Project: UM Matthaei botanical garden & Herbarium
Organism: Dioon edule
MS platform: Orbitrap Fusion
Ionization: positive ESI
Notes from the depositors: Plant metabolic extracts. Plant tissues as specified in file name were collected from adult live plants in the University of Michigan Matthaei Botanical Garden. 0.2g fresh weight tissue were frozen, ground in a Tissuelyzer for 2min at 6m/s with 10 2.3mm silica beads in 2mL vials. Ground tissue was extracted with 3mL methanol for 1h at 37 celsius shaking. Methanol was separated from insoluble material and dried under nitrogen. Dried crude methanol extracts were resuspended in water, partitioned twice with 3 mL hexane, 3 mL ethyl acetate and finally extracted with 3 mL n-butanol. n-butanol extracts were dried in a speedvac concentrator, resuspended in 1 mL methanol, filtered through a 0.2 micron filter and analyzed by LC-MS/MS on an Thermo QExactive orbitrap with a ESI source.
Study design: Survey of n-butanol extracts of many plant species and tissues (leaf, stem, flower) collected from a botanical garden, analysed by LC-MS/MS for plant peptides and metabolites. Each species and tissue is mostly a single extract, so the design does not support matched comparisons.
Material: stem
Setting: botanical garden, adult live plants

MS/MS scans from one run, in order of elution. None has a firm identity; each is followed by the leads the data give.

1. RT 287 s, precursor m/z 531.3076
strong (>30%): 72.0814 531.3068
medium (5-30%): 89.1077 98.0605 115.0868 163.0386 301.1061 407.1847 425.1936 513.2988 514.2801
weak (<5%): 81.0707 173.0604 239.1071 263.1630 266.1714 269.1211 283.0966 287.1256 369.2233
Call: By mass alone: 115.0868 C5H11N2O+, 98.0605 C5H8NO+, 89.1077 C4H13N2+. No formula scored well. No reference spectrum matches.

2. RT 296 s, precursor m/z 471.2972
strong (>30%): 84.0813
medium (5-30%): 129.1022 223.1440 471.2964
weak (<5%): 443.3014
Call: Tentatively Ceanothine C, CC(C)CC1NC(=O)C(NC(=O)C2CCCN2C)C(C(C)C)Oc2ccc(cc2)C=CNC1=O or a related isomer (C26H38N4O4, [M+H]+). Confidence 0.51.
Fragment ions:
  m/z 84.0813 C5H10N+
  m/z 129.1022 C6H13N2O+
  m/z 223.1440 C12H19N2O2+
  m/z 443.3014 C25H39N4O3+ (loss of CO)
  m/z 471.2964 C26H39N4O4+ (precursor)
Possible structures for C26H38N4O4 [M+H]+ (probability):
  Ceanothine C, CC(C)CC1NC(=O)C(NC(=O)C2CCCN2C)C(C(C)C)Oc2ccc(cc2)C=CNC1=O, p=0.41
  CCC(C)C1NC(=O)C(NC(=O)C2CCCN2C)C(C(C)C)Oc2ccc(cc2)C=CNC1=O (in silico), p=0.07
  CCCCC1NC(=O)C(NC(=O)C2CCCN2C)C(C(C)C)Oc2ccc(cc2)C=CNC1=O, p=0.06
  CCC1(C)Oc2ccc(cc2)C=CNC(=O)C(CC(C)C)NC(=O)C1NC(=O)C1CCCN1C, p=0.05
  none of these, p=0.41

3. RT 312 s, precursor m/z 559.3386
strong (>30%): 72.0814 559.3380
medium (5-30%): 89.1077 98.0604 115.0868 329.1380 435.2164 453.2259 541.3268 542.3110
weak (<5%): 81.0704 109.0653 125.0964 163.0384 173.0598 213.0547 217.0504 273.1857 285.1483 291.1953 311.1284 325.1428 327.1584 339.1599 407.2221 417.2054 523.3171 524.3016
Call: Ion formula probably C31H47N2O7+. Confidence 0.53.
Fragment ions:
  m/z 72.0814 C4H10N+
  m/z 81.0704 C6H9+
  m/z 89.1077 C4H13N2+
  m/z 98.0604 C5H8NO+
  m/z 109.0653 C7H9O+
  m/z 115.0868 C5H11N2O+
  m/z 125.0964 C8H13O+
  m/z 163.0384 C9H7O3+
  m/z 173.0598 C11H9O2+
  m/z 213.0547 C13H9O3+
  m/z 217.0504 C12H9O4+
  m/z 273.1857 C18H25O2+
  m/z 285.1483 C18H21O3+
  m/z 291.1953 C18H27O3+
  m/z 311.1284 C19H19O4+
  m/z 325.1428 C20H21O4+
  m/z 327.1584 C20H23O4+
  m/z 329.1380 C19H21O5+
  m/z 339.1599 C21H23O4+
  m/z 523.3171 C31H43N2O5+ (loss of 2 H2O)
  m/z 524.3016 C31H42NO6+ (loss of H2O + NH3)
  m/z 541.3268 C31H45N2O6+ (loss of H2O)
  m/z 542.3110 C31H44NO7+ (loss of NH3)
  m/z 559.3380 C31H47N2O7+ (precursor)

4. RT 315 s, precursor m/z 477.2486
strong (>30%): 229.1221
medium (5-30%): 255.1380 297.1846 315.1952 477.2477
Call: Ion formula probably C26H37O8+. Confidence 0.68.
Fragment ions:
  m/z 229.1221 C15H17O2+
  m/z 255.1380 C17H19O2+
  m/z 297.1846 C20H25O2+
  m/z 315.1952 C20H27O3+
  m/z 477.2477 C26H37O8+ (precursor)

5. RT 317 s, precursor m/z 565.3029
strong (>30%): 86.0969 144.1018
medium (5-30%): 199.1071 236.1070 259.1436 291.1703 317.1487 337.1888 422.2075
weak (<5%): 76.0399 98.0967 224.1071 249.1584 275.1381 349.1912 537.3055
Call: By mass alone: 144.1018 C7H14NO2+, 86.0969 C5H12N+. Often a marker: 86.0969 (leucine or isoleucine immonium); isomers are possible. No formula scored well. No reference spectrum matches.

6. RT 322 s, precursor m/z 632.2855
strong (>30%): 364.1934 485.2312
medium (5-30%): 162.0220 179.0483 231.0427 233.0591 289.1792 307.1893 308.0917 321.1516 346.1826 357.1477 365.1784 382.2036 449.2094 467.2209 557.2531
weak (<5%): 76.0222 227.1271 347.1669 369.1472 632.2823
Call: Ion formula probably C28H46N3O11S+. Confidence 0.56.
Fragment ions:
  m/z 76.0222 C2H6NS+
  m/z 162.0220 C5H8NO3S+
  m/z 227.1271 C12H19O4+
  m/z 289.1792 C18H25O3+
  m/z 321.1516 C18H25O3S+
  m/z 357.1477 C16H25N2O5S+
  m/z 364.1934 C20H30NO3S+
  m/z 365.1784 C20H29O4S+
  m/z 369.1472 C17H25N2O5S+
  m/z 382.2036 C20H32NO4S+
  m/z 449.2094 C23H33N2O5S+
  m/z 467.2209 C23H35N2O6S+
  m/z 485.2312 C23H37N2O7S+
  m/z 557.2531 C26H41N2O9S+ (loss of C2H5NO2)
  m/z 632.2823 C28H46N3O11S+ (precursor)

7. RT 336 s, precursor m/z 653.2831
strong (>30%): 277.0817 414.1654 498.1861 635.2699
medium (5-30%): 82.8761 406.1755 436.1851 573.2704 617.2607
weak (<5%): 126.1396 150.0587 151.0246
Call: Ion formula probably C33H41N4O10+. Another ion of the same compound would help confirm this. Confidence 0.62.
Fragment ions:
  m/z 277.0817 C13H13N2O5+
  m/z 406.1755 C23H24N3O4+
  m/z 414.1654 C21H24N3O6+
  m/z 436.1851 C21H28N2O8+•
  m/z 498.1861 C25H28N3O8+
  m/z 617.2607 C33H37N4O8+ (loss of 2 H2O)
  m/z 635.2699 C33H39N4O9+ (loss of H2O)

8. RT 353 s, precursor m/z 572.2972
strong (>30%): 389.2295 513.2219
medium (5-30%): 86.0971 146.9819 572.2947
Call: Tentative formulas, best first: C26H48NNaO9P+ 0.31. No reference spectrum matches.

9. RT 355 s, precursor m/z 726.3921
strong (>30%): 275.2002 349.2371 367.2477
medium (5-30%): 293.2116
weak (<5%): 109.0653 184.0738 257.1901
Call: Likely formula C33H56O16 ([M+NH4]+, ion C33H60NO16+). Confidence 0.75.
Fragment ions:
  m/z 109.0653 C7H9O+
  m/z 257.1901 C18H25O+
  m/z 275.2002 C18H27O2+
  m/z 293.2116 C18H29O3+
  m/z 349.2371 C21H33O4+
  m/z 367.2477 C21H35O5+

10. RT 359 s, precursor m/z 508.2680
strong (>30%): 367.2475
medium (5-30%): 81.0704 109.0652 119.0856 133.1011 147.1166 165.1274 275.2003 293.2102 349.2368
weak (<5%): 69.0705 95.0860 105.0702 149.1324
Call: By mass alone: 165.1274 C11H17O+, 147.1166 C11H15+, 133.1011 C10H13+, 119.0856 C9H11+, 109.0652 C7H9O+, 81.0704 C6H9+. No formula scored well. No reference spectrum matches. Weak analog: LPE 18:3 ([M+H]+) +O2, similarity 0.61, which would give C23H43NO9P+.

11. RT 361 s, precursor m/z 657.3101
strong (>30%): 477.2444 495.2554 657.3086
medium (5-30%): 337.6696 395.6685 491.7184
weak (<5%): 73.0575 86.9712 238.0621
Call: Ion formula probably C32H49O14+. Another ion of the same compound would help confirm this.

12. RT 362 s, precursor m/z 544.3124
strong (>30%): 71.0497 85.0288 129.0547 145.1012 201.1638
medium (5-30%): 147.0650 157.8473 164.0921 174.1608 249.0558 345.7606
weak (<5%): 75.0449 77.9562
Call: Ion formula probably C28H42N5O6+. Another ion of the same compound would help confirm this. Confidence 0.73.
Fragment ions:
  m/z 71.0497 C4H7O+
  m/z 75.0449 C3H7O2+
  m/z 85.0288 C4H5O2+
  m/z 129.0547 C6H9O3+
  m/z 145.1012 C11H13+
  m/z 147.0650 C6H11O4+
  m/z 164.0921 C6H14NO4+
  m/z 174.1608 C8H20N3O+
  m/z 201.1638 C15H21+

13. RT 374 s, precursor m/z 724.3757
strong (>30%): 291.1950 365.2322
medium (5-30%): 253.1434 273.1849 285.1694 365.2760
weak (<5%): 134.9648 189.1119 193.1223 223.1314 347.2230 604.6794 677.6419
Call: Likely formula C33H54O16 ([M+NH4]+, ion C33H58NO16+). This scan alone may not settle the call. Confidence 0.76.
Fragment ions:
  m/z 189.1119 C9H17O4+
  m/z 193.1223 C12H17O2+
  m/z 253.1434 C14H21O4+
  m/z 273.1849 C18H25O2+
  m/z 285.1694 C15H25O5+
  m/z 291.1950 C18H27O3+
  m/z 365.2322 C21H33O5+

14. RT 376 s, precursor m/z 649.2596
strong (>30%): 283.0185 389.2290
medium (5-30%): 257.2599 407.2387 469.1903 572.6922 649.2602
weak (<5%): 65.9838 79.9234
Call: Ion formula probably C29H47KNaO12+. Another ion of the same compound would help confirm this. Confidence 0.71.

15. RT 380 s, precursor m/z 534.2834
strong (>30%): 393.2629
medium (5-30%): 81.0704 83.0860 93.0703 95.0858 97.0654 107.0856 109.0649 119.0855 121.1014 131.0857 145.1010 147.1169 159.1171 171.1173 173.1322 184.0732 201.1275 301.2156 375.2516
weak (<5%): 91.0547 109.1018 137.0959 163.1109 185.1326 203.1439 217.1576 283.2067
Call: The ion is C25H45NO9P+. This scan alone may not settle the call. Confidence 0.92.
Fragment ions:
  m/z 81.0704 C6H9+
  m/z 83.0860 C6H11+
  m/z 91.0547 C7H7+
  m/z 93.0703 C7H9+
  m/z 95.0858 C7H11+
  m/z 97.0654 C6H9O+
  m/z 107.0856 C8H11+
  m/z 109.0649 C7H9O+
  m/z 109.1018 C8H13+
  m/z 119.0855 C9H11+
  m/z 121.1014 C9H13+
  m/z 131.0857 C10H11+
  m/z 137.0959 C9H13O+
  m/z 145.1010 C11H13+
  m/z 147.1169 C11H15+
  m/z 159.1171 C12H15+
  m/z 163.1109 C11H15O+
  m/z 171.1173 C13H15+
  m/z 173.1322 C13H17+
  m/z 184.0732 C5H15NO4P+
  m/z 185.1326 C14H17+
  m/z 201.1275 C14H17O+
  m/z 203.1439 C14H19O+
  m/z 283.2067 C20H27O+
  m/z 301.2156 C20H29O2+
  m/z 393.2629 C23H37O5+

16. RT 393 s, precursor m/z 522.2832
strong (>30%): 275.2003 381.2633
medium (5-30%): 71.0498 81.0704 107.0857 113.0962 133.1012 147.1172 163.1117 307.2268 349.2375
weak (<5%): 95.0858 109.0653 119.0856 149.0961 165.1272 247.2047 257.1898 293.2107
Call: Neutral losses: C2H8NO4P to 381.2633. By mass alone: 163.1117 C11H15O+, 147.1172 C11H15+, 133.1012 C10H13+, 113.0962 C7H13O+, 107.0857 C8H11+, 81.0704 C6H9+. Tentative formulas, best first: C24H45NO9P+ 0.43. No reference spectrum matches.

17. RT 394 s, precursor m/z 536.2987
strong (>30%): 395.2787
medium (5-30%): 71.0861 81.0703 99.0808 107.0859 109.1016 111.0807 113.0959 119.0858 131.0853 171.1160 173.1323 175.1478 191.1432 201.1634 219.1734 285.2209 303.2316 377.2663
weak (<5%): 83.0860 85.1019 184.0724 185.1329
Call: Ion formula probably C25H47NO9P+. This scan alone may not settle the call. Confidence 0.74.
Fragment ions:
  m/z 71.0861 C5H11+
  m/z 81.0703 C6H9+
  m/z 83.0860 C6H11+
  m/z 85.1019 C6H13+
  m/z 99.0808 C6H11O+
  m/z 107.0859 C8H11+
  m/z 109.1016 C8H13+
  m/z 111.0807 C7H11O+
  m/z 113.0959 C7H13O+
  m/z 119.0858 C9H11+
  m/z 131.0853 C10H11+
  m/z 171.1160 C13H15+
  m/z 173.1323 C13H17+
  m/z 175.1478 C13H19+
  m/z 185.1329 C14H17+
  m/z 191.1432 C13H19O+
  m/z 201.1634 C15H21+
  m/z 285.2209 C20H29O+
  m/z 303.2316 C20H31O2+
  m/z 395.2787 C23H39O5+

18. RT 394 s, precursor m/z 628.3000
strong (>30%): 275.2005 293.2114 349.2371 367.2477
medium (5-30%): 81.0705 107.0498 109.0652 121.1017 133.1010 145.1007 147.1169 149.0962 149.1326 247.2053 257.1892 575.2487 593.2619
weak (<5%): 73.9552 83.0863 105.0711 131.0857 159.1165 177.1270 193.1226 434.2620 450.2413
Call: Neutral losses: H2O + NH3 to 593.2619. By mass alone: 149.1326 C11H17+, 149.0962 C10H13O+, 147.1169 C11H15+, 133.1010 C10H13+, 121.1017 C9H13+, 109.0652 C7H9O+. No formula scored well. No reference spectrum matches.

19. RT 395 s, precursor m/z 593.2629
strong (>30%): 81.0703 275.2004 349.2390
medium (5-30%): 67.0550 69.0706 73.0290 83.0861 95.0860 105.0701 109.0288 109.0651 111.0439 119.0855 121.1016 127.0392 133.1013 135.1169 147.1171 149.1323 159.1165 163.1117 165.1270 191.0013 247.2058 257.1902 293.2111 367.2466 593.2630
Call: By mass alone: 165.1270 C11H17O+, 163.1117 C11H15O+, 159.1165 C12H15+, 149.1323 C11H17+, 147.1171 C11H15+, 135.1169 C10H15+, 133.1013 C10H13+, 127.0392 C6H7O3+, 121.1016 C9H13+, 119.0855 C9H11+, 111.0439 C6H7O2+, 109.0651 C7H9O+, 109.0288 C6H5O2+, 105.0701 C8H9+, 95.0860 C7H11+, 81.0703 C6H9+. No formula scored well. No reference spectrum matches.
